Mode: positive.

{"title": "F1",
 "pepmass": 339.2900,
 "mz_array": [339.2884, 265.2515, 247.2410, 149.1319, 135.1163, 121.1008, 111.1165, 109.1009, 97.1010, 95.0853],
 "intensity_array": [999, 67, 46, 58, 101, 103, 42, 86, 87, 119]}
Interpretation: By mass alone: 149.1319 C11H17+, 135.1163 C10H15+, 121.1008 C9H13+, 111.1165 C8H15+, 109.1009 C8H13+, 97.1010 C7H13+, 95.0853 C7H11+. Formula: undetermined. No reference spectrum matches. RT = 61.7 min

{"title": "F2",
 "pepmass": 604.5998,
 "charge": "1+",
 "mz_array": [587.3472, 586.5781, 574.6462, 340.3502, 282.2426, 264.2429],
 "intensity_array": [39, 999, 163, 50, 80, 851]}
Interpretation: Composition C40H78NO2+; not identified further. This scan alone may not settle the call. Much of the strong signal is not assigned to this ion. RT = 62.0 min

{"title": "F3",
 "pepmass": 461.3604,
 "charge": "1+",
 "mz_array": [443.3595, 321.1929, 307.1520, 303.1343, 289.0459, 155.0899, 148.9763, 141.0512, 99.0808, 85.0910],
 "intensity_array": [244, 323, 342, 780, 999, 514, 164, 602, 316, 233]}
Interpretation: Composition C29H49O4+; not identified further. This scan alone may not settle the call. Much of the strong signal is not assigned to this ion. RT = 63.2 min

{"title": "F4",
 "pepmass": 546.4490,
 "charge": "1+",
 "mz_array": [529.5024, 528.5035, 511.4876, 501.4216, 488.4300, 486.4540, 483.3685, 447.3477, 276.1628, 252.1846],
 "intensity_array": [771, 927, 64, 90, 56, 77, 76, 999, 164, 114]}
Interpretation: Best ion formula, uncertain: C34H60NO4+. RT = 61.0 min

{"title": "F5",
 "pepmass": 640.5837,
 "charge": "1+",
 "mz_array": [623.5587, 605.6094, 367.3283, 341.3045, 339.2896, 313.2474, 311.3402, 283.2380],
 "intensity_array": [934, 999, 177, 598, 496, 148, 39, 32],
 "ion": ["C39H75O5+ loss of NH3", "", "", "C21H41O3+", "C21H39O3+", "", "", ""]}
Interpretation: Composition C39H78NO5+; not identified further. Class: Glycerolipids. RT = 61.5 min

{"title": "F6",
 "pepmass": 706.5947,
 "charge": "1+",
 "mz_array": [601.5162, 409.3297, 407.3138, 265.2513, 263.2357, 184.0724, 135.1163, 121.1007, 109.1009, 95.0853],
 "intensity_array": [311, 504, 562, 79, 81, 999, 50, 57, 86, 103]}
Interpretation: By mass alone: 135.1163 C10H15+, 121.1007 C9H13+, 109.1009 C8H13+, 95.0853 C7H11+. Formula: undetermined. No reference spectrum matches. RT = 61.6 min

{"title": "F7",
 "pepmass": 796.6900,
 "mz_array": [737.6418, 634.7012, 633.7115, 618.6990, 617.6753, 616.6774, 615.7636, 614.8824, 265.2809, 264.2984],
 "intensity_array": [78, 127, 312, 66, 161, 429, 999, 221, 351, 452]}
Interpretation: Best ion formula, uncertain: C48H92NO7+. The selected precursor is its M+2 isotope peak. RT = 61.8 min

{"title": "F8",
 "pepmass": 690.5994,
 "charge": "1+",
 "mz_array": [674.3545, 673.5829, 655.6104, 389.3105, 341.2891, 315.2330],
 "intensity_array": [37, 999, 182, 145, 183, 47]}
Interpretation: Best ion formula, uncertain: C43H80NO5+. RT = 61.0 min

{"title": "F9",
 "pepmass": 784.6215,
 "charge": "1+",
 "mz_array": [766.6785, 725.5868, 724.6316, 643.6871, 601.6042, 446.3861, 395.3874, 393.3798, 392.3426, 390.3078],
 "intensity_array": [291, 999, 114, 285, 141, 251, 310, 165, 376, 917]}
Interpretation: Best ion formula, uncertain: C45H87NO7P+. This scan alone may not settle the call. RT = 62.4 min

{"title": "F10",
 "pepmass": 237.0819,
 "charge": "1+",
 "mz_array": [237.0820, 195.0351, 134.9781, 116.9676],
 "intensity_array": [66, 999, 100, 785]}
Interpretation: Probably not a sample metabolite as such: calcium adduct ion, CaC8H21O3S+. RT = 63.1 min

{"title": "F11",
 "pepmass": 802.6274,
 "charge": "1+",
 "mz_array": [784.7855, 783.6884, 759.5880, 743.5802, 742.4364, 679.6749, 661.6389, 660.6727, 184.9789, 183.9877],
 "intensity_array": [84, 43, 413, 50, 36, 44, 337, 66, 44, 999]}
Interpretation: Best ion formula, uncertain: C45H89NO8P+. This scan alone may not settle the call. RT = 61.0 min

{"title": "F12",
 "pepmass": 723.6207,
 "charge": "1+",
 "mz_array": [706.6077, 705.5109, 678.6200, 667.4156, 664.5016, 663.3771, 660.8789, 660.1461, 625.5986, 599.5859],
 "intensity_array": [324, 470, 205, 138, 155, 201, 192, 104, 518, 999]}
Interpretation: Best ion formula, uncertain: C43H83N2O6+. Another ion of the same compound would help confirm this. RT = 63.3 min

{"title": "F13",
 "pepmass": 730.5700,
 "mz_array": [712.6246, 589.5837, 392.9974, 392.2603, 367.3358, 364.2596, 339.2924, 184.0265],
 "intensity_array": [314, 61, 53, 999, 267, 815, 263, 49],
 "ion": ["", "", "", "", "C27H43+", "C18H39NO4P+", "C24H37N+•", ""]}
Interpretation: Best ion formula, uncertain: C41H81NO7P+. Class: Glycerophospholipids. RT = 61.9 min

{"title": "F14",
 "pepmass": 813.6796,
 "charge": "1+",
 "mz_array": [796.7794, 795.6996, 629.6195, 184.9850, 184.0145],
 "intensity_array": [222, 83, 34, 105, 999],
 "ion": ["", "", "", "", "C7H7NO3P+"]}
Interpretation: Probably SM 42:2;O2, C47H93N2O6P, as [M+H]+. Another ion of the same compound would help confirm this. RT = 62.7 min

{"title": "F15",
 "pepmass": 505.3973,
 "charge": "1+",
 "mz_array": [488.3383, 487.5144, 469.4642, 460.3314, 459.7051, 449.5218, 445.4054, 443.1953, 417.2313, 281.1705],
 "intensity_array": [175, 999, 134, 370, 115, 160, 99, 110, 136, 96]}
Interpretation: Reads as siloxane background ion. This scan alone may not settle the call. RT = 63.3 min

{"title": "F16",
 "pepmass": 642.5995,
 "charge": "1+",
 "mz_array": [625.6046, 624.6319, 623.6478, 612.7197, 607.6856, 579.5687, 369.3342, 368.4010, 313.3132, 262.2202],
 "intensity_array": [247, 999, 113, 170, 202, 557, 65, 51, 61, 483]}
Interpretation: Best ion formula, uncertain: C39H80NO5+. Much of the strong signal is not assigned to this ion. RT = 61.3 min

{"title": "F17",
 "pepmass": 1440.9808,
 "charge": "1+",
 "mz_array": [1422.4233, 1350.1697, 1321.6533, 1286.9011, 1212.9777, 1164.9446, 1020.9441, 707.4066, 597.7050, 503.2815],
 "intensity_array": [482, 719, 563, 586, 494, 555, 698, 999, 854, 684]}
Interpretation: Best ion formula, uncertain: C79H144NO17P2+. This scan alone may not settle the call. RT = 62.4 min

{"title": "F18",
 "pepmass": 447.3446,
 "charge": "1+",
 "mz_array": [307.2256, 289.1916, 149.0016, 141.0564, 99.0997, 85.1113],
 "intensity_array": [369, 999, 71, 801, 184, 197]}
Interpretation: Best ion formula, uncertain: C28H47O4+. Much of the strong signal is not assigned to this ion. RT = 63.4 min

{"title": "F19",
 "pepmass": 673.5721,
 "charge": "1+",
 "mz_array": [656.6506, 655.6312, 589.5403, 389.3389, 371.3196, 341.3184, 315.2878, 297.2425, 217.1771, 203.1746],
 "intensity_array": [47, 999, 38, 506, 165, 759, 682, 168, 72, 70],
 "ion": ["", "", "", "C26H45O2+", "", "C25H41+", "C19H39O3+", "C18H33O3+", "", ""]}
Interpretation: Composition C43H77O5+; not identified further. Class: Glycerolipids. This scan alone may not settle the call. RT = 61.2 min

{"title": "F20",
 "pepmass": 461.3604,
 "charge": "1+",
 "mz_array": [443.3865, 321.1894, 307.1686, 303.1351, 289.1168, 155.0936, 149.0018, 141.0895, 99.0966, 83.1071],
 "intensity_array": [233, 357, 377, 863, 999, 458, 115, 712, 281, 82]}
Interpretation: Composition C29H49O4+; not identified further. This scan alone may not settle the call. Much of the strong signal is not assigned to this ion. RT = 62.0 min

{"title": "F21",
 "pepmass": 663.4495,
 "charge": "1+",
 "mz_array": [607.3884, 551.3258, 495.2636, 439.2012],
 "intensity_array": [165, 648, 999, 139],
 "ion": ["C38H56O4P+ loss of C4H8", "C34H48O4P+", "C30H40O4P+", "C26H32O4P+"]}
Interpretation: [M+H]+ of C42H63O4P, probably Tris(2,4-di-tert-butylphenyl)phosphate, CC(C)(C)c1ccc(OP(=O)(Oc2ccc(C(C)(C)C)cc2C(C)(C)C)Oc2ccc(C(C)(C)C)cc2C(C)(C)C)c(C(C)(C)C)c1. Class: Organic phosphoric acids and derivatives. RT = 62.6 min.
Candidates for C42H63O4P [M+H]+, with the chance of each: Tris(2,4-di-tert-butylphenyl)phosphate, CC(C)(C)c1ccc(OP(=O)(Oc2ccc(C(C)(C)C)cc2C(C)(C)C)Oc2ccc(C(C)(C)C)cc2C(C)(C)C)c(C(C)(C)C)c1 0.80; tris(3,5-ditert-butylphenyl) phosphate, CC(C)(C)c1cc(OP(=O)(Oc2cc(C(C)(C)C)cc(C(C)(C)C)c2)Oc2cc(C(C)(C)C)cc(C(C)(C)C)c2)cc(C(C)(C)C)c1 0.04; other 0.16

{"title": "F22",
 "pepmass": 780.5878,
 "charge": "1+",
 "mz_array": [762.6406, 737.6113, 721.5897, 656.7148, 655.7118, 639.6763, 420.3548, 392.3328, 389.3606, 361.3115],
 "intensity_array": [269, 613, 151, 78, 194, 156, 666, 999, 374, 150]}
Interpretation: Composition C45H83NO7P+; not identified further. This scan alone may not settle the call. RT = 61.9 min

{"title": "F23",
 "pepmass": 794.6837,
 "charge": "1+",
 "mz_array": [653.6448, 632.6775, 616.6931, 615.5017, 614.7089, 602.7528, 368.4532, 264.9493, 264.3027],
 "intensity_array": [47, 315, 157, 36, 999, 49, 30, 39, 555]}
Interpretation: Composition C48H92NO7+; not identified further. This scan alone may not settle the call. Much of the strong signal is not assigned to this ion. RT = 61.7 min

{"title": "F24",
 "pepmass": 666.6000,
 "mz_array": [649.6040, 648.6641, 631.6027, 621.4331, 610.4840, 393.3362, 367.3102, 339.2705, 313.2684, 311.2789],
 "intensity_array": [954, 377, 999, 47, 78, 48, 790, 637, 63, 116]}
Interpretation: Best ion formula, uncertain: C41H80NO5+. RT = 61.8 min

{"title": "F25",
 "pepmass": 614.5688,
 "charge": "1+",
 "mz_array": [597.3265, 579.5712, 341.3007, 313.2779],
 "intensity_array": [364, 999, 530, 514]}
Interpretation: Composition C37H76NO5+; not identified further. This scan alone may not settle the call. Much of the strong signal is not assigned to this ion. RT = 61.2 min

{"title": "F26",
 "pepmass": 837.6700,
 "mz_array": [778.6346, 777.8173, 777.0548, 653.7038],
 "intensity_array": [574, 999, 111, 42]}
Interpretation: Best ion formula, uncertain: C47H93N2NaO6P+. The selected precursor is its M+2 isotope peak. RT = 61.7 min

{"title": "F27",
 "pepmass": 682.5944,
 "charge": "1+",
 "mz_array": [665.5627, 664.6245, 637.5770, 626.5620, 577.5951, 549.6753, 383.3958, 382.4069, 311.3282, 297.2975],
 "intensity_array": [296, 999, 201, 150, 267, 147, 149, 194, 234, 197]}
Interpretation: Best ion formula, uncertain: C41H80NO6+. RT = 61.0 min

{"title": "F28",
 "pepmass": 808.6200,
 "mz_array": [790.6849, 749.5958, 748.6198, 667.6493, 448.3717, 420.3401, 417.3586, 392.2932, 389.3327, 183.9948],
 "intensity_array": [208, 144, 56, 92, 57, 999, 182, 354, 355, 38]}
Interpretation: Best ion formula, uncertain: C47H87NO7P+. This scan alone may not settle the call. RT = 62.0 min

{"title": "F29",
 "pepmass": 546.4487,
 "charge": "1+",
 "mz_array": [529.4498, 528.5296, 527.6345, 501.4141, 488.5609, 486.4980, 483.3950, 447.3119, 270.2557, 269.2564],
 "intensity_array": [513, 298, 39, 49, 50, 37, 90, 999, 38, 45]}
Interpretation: Composition C34H60NO4+; not identified further. This scan alone may not settle the call. RT = 62.1 min

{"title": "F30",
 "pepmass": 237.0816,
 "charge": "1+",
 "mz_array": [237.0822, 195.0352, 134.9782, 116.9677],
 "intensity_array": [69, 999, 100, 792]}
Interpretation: Probably not a sample metabolite as such: calcium adduct ion, CaC8H21O3S+. RT = 62.1 min

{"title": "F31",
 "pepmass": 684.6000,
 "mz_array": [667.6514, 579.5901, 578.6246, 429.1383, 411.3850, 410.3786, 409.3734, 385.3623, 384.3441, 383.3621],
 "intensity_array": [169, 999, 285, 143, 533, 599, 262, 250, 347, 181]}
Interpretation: Reads as siloxane background ion. This scan alone may not settle the call. RT = 63.3 min

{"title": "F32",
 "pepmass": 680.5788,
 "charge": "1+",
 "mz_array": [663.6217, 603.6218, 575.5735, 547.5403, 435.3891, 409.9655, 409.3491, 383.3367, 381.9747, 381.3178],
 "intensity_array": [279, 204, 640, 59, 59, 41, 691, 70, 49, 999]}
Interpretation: Composition C41H78NO6+; not identified further. This scan alone may not settle the call. RT = 61.2 min

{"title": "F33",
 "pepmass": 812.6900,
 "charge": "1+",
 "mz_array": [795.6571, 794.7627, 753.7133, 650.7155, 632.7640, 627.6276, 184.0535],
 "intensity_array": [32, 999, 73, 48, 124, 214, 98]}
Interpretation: Best ion formula, uncertain: C48H94NO8+. This scan alone may not settle the call. Much of the strong signal is not assigned to this ion. RT = 61.9 min

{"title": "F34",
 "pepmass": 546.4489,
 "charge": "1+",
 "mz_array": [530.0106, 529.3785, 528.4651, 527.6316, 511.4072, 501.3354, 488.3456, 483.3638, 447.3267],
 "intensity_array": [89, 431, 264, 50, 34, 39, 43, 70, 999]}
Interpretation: Best ion formula, uncertain: C34H60NO4+. This scan alone may not settle the call. Much of the strong signal is not assigned to this ion. RT = 63.1 min

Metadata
Organism: Mus musculus
MS platform: LTQ Orbitrap Velos
Time: 4 days
Material: lung
Method: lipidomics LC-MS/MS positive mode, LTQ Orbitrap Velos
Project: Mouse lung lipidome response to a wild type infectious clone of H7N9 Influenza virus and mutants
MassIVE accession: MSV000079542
